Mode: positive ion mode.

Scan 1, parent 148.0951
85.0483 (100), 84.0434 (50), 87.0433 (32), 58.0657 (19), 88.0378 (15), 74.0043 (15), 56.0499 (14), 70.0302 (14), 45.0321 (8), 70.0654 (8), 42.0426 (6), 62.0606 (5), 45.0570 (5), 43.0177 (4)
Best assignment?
The ion is C6H14NO3+. (p = 0.99). tR 375 s.
Peaks:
43.0177: C2H3O+
45.0321: C2H5O+
56.0499: C3H6N+ (C3H8O3 lost)
58.0657: C3H8N+ (C3H6O3 lost)
62.0606: C2H8NO+ (C4H6O2 lost)
70.0302: C3H4NO+ (C3H10O2 lost)
70.0654: C4H8N+ (C2H6O3 lost)
84.0434: C4H6NO+ (C2H8O2 lost)
87.0433: C4H7O2+ (C2H7NO lost)
88.0378: C3H6NO2+ (C3H8O lost)

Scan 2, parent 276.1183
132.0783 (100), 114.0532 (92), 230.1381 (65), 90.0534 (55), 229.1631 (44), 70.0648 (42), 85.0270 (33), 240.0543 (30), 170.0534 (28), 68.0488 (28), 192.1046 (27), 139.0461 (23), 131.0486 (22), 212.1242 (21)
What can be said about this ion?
Fragments with one fitting formula: 90.0534 C3H8NO2+, 70.0648 C4H8N+. tR 375 s.

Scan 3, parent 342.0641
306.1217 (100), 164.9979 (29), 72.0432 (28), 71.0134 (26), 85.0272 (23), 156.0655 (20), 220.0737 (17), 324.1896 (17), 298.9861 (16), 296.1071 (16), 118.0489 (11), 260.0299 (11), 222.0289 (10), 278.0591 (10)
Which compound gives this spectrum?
Fragments with one fitting formula: 118.0489 C4H8NO3+, 72.0432 C3H6NO+, 71.0134 C3H3O2+. tR 375 s.

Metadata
Preparation in this study: UPLC-QTOF-MS of vinegar, positive mode.
Study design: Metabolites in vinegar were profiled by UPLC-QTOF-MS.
Sample metadata: method: positive mode UPLC-QTOF; run type: pooled QC
Project: Analysis of metabolites in vinegar using UPLC-Qtof-MS
Tags: vinegar
